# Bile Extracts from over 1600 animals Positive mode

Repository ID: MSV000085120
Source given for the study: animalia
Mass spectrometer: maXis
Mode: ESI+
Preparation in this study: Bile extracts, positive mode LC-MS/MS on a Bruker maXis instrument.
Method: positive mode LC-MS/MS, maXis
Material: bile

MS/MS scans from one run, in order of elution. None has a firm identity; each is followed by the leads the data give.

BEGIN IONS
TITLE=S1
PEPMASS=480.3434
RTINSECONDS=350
184.0715 100 C5H15NO4P+
104.1062 96 C5H14NO+
124.9981 47 C2H6O4P+
124.9778 10
135.1080 9
185.0723 8
462.3344 8 C24H49NO5P+ (loss of H2O)
182.1196 6
203.1032 6
478.2935 6
357.2053 6
376.3065 6
477.3535 5
121.0640 5 C8H9O+
409.2379 5
199.0427 5
411.2200 5
159.1174 5 C12H15+
END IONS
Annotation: A weak lead: LPC O-16:1, C24H50NO6P, [M+H]+.

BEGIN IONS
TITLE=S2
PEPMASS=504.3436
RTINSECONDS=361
445.2665 100 C21H43NaO6P+ (loss of C3H9N)
446.2736 26
104.1064 23 C5H14NO+
146.9809 10 C2H5NaO4P+
447.2767 4
401.2397 3
146.9552 3
END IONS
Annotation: A weak lead: LPC O-16:0, C24H52NO6P, [M+Na]+.

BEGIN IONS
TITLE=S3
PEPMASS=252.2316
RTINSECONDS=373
252.2298 100 C16H30NO+ (precursor)
182.1550 56 C11H20NO+ (loss of C5H10)
181.1408 19
125.0867 17
182.1247 10
166.1579 10 C11H20N+ (loss of C5H10O)
180.1347 9
112.0742 9 C6H10NO+
95.0477 7 C6H7O+
124.0773 7
182.0811 6
183.1546 6
95.0905 5
237.2019 5
175.1337 5
190.1736 5
194.0079 5
100.1146 5
END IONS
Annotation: Tentative composition C16H30NO+.

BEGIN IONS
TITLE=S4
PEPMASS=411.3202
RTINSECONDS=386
130.0499 100 C5H8NO3+
147.0757 25 C5H11N2O3+
129.0657 14 C5H9N2O2+
188.0700 8 C11H10NO2+
121.1039 6
95.0867 6 C7H11+
105.0670 5 C3H9N2O2+
131.0549 4
144.0879 4
135.1148 4
182.1312 4
392.3291 4
109.0891 3
247.2411 3
165.1635 3
343.2216 3
296.1638 3
END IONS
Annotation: A weak lead: FA 18:1 amide of glutamine, C23H42N2O4, [M+H]+.

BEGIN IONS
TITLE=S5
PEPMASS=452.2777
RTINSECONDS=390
452.2787 100 C23H43NNaO4S+ (precursor)
388.2804 74 C22H39NNaO3+ (loss of CH4OS)
188.0358 52
389.2896 19
208.0956 15
152.0320 14 C5H7NNaO3+
437.2520 10
124.0367 10 C4H7NNaO2+
142.0484 9
390.2838 9
262.1444 7 C12H24NO3S+
263.1519 7
276.1564 7 C14H23NNaO3+
189.0379 7
449.3622 7
361.2488 7
389.2019 6
143.0083 6
END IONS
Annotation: C23H43NNaO4S+; most likely C23H43NO4S as [M+Na]+. No structure assigned. Likely class: Carboxylic acids and derivatives. A better scan would help confirm this.

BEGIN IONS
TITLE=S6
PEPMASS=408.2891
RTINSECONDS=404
408.2894 100 C22H43NNaO2S+ (precursor)
344.2911 43 C21H39NNaO+ (loss of CH4OS)
192.1375 19 C12H18NO+
218.1499 12 C12H21NNaO+
345.2932 10
393.2667 10
136.0710 6
122.0605 5 C7H8NO+
164.1066 5 C10H14NO+
246.1813 4 C14H25NNaO+
260.2008 4
232.1691 4
406.3420 3
150.0883 3 C7H13NNaO+
247.1900 3
393.2118 2
338.2729 2
108.0417 2 C4H7NNaO+
END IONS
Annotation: C22H43NNaO2S+; most likely C22H43NO2S as [M+Na]+. No structure assigned. This ion alone may not settle the call.

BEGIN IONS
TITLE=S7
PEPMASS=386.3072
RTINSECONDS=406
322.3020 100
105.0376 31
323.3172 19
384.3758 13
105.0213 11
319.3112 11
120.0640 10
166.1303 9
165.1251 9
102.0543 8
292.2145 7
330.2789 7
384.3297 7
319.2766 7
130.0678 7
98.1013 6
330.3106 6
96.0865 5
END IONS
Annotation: Tentative composition C22H44NO2S+. A better scan would help confirm this. Much of the strong signal is not assigned to this ion.

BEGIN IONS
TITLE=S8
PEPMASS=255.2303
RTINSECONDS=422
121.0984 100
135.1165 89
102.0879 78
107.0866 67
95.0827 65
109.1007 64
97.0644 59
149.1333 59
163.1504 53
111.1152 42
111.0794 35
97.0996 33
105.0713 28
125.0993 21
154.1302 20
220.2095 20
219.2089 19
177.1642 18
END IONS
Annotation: Composition C16H31O2+; not identified further. Much of the strong signal is not assigned to this ion.

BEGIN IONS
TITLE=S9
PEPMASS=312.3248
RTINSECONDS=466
312.3236 100 C20H42NO+ (precursor)
242.2461 66 C15H32NO+ (loss of C5H10)
243.2518 19
256.2590 7
244.2540 4
257.2653 3
116.1085 3
283.2802 3
121.0999 3
102.0812 2
172.1687 2
114.0976 2
END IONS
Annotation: [M+H]+ of C20H41NO; a weak lead is N-ethyloctadecanamide, CCCCCCCCCCCCCCCCCC(=O)NCC or something close to it. A better scan would help confirm this.

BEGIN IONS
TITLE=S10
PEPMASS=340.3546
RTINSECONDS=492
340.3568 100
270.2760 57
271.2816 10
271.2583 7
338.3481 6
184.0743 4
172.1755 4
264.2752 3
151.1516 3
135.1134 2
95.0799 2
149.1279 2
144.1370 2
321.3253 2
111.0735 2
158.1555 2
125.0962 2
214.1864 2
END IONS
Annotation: Tentative composition C22H46NO+. A better scan would help confirm this.

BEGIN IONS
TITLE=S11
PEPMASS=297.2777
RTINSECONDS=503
121.1003 100 C9H13+
135.1163 90 C10H15+
107.0847 54 C8H11+
149.1329 45 C11H17+
95.0853 44 C7H11+
247.2430 34 C18H31+ (loss of CH6O2)
97.0655 31 C6H9O+
265.2461 30
109.1002 29 C8H13+
97.1016 28 C7H13+
111.0788 25 C7H11O+
163.1513 22
139.1108 21 C9H15O+
123.1161 18 C9H15+
125.0941 15
153.1261 14 C10H17O+
248.2419 14
191.1781 13
END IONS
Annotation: A weak lead: FA 18:1 methyl ester, C19H36O2, [M+H]+.

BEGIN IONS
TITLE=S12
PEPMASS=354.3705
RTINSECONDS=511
354.3715 100 C23H48NO+ (precursor)
284.2935 62 C18H38NO+ (loss of C5H10)
285.2953 10
352.3522 4
102.0906 3 C5H12NO+
325.3186 2
116.1039 2
286.2991 2
END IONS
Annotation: [M+H]+ of C23H47NO; a weak lead is amylamine-C18:0, CCCCCCCCCCCCCCCCCC(=O)NCCCCC or something close to it. A better scan would help confirm this.
Ranked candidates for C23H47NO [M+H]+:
  amylamine-C18:0, CCCCCCCCCCCCCCCCCC(=O)NCCCCC (6%)
  N-dodecylundecanamide, CCCCCCCCCCCCNC(=O)CCCCCCCCCC (3%)
  N-(3-methylbutyl)octadecanamide, CCCCCCCCCCCCCCCCCC(=O)NCCC(C)C (3%)
  something else (88%)

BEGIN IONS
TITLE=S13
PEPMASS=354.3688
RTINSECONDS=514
354.3711 100 C23H48NO+ (precursor)
284.2965 63 C18H38NO+ (loss of C5H10)
285.2955 11
284.2224 6
184.8871 4
100.0608 3
187.1677 3
114.0819 3
298.3011 3
138.1198 3
158.9662 3
310.1044 3
142.1185 3
286.2923 3
228.9658 3
END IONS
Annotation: [M+H]+ of C23H47NO; a weak lead is amylamine-C18:0, CCCCCCCCCCCCCCCCCC(=O)NCCCCC or something close to it. A better scan would help confirm this.
Ranked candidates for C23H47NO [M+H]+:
  amylamine-C18:0, CCCCCCCCCCCCCCCCCC(=O)NCCCCC (6%)
  N-dodecylundecanamide, CCCCCCCCCCCCNC(=O)CCCCCCCCCC (3%)
  N-(3-methylbutyl)octadecanamide, CCCCCCCCCCCCCCCCCC(=O)NCCC(C)C (3%)
  something else (88%)

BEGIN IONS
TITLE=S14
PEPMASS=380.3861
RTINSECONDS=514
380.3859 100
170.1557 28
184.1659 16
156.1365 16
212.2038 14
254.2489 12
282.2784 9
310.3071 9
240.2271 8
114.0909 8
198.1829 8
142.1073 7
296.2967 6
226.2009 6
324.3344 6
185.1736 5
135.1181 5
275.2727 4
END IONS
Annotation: Tentative composition C25H50NO+.

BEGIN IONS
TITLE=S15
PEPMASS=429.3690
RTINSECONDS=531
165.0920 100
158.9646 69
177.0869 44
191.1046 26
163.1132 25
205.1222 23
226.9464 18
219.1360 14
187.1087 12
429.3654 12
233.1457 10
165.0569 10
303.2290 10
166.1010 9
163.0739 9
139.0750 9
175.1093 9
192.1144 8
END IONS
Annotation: Tentative composition C29H49O2+.

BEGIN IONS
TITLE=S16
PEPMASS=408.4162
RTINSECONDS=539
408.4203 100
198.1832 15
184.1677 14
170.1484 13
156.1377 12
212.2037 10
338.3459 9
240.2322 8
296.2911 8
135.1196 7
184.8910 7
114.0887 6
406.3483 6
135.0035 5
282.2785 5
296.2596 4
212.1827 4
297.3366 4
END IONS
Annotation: [M+H]+ of C27H53NO; a weak lead is N-pentyldocos-11-enamide, CCCCCCCCCCC=CCCCCCCCCCC(=O)NCCCCC or something close to it.

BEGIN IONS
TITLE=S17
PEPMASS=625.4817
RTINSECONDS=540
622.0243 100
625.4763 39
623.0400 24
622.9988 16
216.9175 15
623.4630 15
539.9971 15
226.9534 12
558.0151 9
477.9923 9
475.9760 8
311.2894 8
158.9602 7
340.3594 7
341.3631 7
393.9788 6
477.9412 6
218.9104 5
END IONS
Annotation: Tentative composition C38H66NaO5+. This ion alone may not settle the call. Much of the strong signal is not assigned to this ion.

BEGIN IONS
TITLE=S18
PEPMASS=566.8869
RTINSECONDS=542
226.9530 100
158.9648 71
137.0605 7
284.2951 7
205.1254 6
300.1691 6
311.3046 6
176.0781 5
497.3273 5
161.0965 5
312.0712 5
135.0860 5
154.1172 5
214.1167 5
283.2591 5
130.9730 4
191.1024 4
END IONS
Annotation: Reads as inorganic or metal-containing ion. A better scan would help confirm this.

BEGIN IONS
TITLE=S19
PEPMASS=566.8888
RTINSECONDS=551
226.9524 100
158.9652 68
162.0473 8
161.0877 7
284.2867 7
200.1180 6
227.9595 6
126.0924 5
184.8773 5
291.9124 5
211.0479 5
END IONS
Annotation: Reads as inorganic or metal-containing ion.

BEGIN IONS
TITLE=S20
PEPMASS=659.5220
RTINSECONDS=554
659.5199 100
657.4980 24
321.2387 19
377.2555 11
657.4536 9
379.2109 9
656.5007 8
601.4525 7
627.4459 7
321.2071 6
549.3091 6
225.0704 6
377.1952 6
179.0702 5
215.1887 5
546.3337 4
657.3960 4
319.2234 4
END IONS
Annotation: Composition C39H72NaO6+; not identified further. A better scan would help confirm this.

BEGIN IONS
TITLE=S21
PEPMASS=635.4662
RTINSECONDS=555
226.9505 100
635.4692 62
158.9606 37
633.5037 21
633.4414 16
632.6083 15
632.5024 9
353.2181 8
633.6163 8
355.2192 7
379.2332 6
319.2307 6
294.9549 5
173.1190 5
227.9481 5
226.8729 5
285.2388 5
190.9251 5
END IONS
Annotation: Tentative composition C34H68O8P+. A better scan would help confirm this. Much of the strong signal is not assigned to this ion.

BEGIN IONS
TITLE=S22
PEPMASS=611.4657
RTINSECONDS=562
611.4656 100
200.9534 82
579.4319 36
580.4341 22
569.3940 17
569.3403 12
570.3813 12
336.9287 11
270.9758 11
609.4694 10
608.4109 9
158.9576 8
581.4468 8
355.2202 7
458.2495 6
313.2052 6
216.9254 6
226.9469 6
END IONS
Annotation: Tentative composition C37H64NaO5+. A better scan would help confirm this. Much of the strong signal is not assigned to this ion.

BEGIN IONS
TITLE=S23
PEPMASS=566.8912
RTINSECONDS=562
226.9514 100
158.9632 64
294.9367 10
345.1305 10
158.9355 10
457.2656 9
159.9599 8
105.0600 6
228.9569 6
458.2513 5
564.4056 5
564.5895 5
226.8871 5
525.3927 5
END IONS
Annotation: Reads as inorganic or metal-containing ion.

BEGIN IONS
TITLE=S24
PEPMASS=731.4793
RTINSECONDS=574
663.4949 100
664.4952 43
665.5054 10
226.9507 8
598.5040 6
599.5250 6 C36H71O6+
664.3879 6
729.5329 4
373.2112 4
729.4855 4
728.5664 4
158.9587 4
236.2350 3
365.3227 3
598.4601 3
729.6494 3
728.6309 3
END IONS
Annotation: Tentative composition C37H73NaO10P+. This ion alone may not settle the call.

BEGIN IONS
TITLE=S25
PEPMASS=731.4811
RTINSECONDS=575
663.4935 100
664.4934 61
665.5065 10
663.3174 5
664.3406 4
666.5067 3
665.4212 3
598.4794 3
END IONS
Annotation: Tentative composition C37H73NaO10P+. This ion alone may not settle the call.
